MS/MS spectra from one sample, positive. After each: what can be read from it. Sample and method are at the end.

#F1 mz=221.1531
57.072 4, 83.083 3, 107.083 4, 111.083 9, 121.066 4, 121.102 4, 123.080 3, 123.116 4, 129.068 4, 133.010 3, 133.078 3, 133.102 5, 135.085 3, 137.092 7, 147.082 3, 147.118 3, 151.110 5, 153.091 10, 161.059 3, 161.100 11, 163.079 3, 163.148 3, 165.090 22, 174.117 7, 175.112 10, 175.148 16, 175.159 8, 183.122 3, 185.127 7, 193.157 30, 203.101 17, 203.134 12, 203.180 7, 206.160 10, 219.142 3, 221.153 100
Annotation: Ion formula C14H21O2+; adduct and structure open. tR 1010 s.

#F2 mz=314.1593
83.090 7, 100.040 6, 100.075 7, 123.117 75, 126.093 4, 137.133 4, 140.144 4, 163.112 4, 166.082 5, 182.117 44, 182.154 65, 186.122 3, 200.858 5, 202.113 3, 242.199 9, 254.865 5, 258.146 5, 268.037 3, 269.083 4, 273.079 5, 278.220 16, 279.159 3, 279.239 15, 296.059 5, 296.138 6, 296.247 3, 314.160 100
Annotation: Candidate ion formulas, none certain: C15H24NO6+, score 0.54. Under C15H24NO6+: fragments: 182.154 C11H20NO+, 182.117 C10H16NO2+, 163.112 C11H15O+, 140.144 C9H18N+, 137.133 C10H17+, 123.117 C9H15+, 100.075 C5H10NO+, 100.040 C4H6NO2+. Precursor loses C5H8O4 to 182.117. tR 1010 s.

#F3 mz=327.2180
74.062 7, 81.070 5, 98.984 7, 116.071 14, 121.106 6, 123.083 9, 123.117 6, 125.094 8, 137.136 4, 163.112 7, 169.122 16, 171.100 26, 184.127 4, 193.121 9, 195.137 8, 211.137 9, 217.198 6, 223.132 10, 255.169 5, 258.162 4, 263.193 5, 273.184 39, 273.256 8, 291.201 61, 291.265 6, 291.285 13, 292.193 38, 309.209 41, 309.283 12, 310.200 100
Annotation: Ion formula C18H31O5+; adduct and structure open. This scan alone may not settle the call. tR 1010 s.

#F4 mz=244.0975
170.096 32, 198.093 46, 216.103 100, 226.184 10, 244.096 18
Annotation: Tentatively 2-(2-formylpyrrol-1-yl)-3-phenylpropanoic acid, O=Cc1cccn1C(Cc1ccccc1)C(=O)O (C14H13NO3, [M+H]+). tR 1011 s.
Possible structures for C14H13NO3 [M+H]+ (probability): 2-(2-formylpyrrol-1-yl)-3-phenylpropanoic acid, O=Cc1cccn1C(Cc1ccccc1)C(=O)O: 64% | O=C(O)C1=CCC2C(Cc3ccccc3)C(=O)N12: 4% | none of these: 32%
Annotated peaks: 244.096: C14H14NO3+ (precursor) | 216.103: C13H14NO2+ loss of CO | 170.096: C12H12N+ loss of C2H2O3

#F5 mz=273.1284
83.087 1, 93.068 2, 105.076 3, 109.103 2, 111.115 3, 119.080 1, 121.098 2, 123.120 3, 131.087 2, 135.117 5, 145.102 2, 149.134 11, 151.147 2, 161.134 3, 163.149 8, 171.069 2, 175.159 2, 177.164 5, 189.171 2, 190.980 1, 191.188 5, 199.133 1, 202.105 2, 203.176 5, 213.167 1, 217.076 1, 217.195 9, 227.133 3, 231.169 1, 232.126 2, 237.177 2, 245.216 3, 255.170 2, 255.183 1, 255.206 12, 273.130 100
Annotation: Fragments with one fitting formula: 135.117 C10H15+, 131.087 C10H11+. tR 1011 s.

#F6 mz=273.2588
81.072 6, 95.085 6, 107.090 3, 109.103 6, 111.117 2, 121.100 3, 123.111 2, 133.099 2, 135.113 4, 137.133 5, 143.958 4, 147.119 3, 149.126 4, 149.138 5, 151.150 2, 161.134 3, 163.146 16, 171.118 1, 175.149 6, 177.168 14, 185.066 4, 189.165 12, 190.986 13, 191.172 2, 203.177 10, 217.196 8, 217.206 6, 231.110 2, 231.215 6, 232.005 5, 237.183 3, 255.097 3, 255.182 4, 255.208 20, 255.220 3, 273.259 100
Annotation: Best ion formula, uncertain: C20H33+. tR 1012 s.

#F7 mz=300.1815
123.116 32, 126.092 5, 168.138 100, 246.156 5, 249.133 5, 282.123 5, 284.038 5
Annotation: Best ion formula, uncertain: C15H26NO5+. This scan alone may not settle the call. tR 1012 s.
Annotated peaks: 168.138: C10H18NO+ | 126.092: C7H12NO+ | 123.116: C9H15+

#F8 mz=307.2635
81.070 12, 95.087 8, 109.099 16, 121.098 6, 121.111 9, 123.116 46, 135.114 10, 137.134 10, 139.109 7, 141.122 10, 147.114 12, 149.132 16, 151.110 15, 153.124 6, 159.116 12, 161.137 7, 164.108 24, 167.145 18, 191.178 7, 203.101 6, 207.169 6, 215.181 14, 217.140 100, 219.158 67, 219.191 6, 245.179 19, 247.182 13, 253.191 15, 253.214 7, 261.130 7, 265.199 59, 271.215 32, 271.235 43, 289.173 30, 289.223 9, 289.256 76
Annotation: Ion formula C20H35O2+; adduct and structure open. Some main peaks are unassigned, so the spectrum may be mixed. tR 1012 s.

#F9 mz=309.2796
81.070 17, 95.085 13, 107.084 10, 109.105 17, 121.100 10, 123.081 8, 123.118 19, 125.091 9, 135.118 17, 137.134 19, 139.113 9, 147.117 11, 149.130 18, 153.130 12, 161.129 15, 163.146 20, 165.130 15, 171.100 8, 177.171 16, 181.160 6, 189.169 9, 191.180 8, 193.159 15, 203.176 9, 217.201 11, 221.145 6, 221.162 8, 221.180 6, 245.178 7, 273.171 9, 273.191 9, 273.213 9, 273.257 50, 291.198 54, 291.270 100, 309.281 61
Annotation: Ion formula C20H37O2+; adduct and structure open. tR 1012 s.

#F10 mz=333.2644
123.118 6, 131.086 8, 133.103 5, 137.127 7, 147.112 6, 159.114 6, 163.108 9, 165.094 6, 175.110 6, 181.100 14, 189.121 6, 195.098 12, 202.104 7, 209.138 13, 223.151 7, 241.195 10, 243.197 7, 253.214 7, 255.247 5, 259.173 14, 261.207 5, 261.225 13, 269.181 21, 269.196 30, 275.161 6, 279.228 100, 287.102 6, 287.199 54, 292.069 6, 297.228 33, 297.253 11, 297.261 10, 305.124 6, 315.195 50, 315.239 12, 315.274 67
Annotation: Best ion formula, uncertain: C18H37O5+. This scan alone may not settle the call. tR 1013 s.

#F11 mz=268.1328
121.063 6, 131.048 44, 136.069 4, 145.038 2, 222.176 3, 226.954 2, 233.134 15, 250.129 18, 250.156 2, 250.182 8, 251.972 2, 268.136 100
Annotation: Best ion formula, uncertain: C17H18NO2+. tR 1015 s.

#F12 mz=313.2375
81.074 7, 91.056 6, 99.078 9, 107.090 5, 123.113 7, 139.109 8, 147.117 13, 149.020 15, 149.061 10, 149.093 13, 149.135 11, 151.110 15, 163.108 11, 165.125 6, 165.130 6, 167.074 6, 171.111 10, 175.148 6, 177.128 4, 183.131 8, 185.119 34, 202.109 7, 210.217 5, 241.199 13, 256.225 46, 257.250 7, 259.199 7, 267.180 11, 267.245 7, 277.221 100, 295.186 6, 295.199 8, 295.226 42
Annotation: Ion C18H33O4+, likely [M+H]+ of C18H32O4; structure open. Some main peaks are unassigned, so the spectrum may be mixed. tR 1015 s.

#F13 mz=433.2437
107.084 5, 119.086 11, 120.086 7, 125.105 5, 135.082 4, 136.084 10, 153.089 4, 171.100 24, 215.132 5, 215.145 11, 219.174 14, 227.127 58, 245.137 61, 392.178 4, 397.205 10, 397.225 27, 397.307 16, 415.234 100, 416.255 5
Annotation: Best ion formula, uncertain: C21H37O9+. tR 1015 s.
Annotated peaks: 415.234: C21H35O8+ loss of H2O | 397.225: C21H33O7+ loss of 2 H2O | 227.127: C12H19O4+ | 219.174: C15H23O+ | 215.145: C15H19O+ | 119.086: C9H11+

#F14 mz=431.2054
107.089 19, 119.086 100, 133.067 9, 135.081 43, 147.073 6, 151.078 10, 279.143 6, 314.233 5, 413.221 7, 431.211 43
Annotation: Ion formula C24H31O7+; adduct and structure open. This scan alone may not settle the call. tR 1016 s.
Annotated peaks: 431.211: C24H31O7+ (precursor) | 279.143: C12H23O7+ | 135.081: C9H11O+ | 119.086: C9H11+

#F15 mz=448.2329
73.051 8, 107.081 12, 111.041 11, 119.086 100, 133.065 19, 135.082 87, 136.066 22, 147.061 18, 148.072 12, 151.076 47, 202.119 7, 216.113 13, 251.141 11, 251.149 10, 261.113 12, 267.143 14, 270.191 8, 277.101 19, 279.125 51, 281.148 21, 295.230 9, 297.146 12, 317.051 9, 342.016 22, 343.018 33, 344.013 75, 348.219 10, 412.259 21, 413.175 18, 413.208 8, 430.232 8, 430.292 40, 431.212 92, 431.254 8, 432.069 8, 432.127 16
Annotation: Best ion formula, uncertain: C24H34NO7+. tR 1016 s.

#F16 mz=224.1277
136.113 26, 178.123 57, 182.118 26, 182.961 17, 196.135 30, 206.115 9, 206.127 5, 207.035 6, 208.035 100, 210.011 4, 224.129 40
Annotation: Best ion formula, uncertain: C12H18NO3+. This scan alone may not settle the call. tR 1017 s.

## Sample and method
MS platform: TripleTOF 5600
Run type: pooled QC
Method: TripleTOF 5600+ positive, Phenyl-Hexyl nanoLC
Title: Untargeted Metabolomics of cell-free extracts from Aspergillus sydowii grown under low- and high-salt conditions
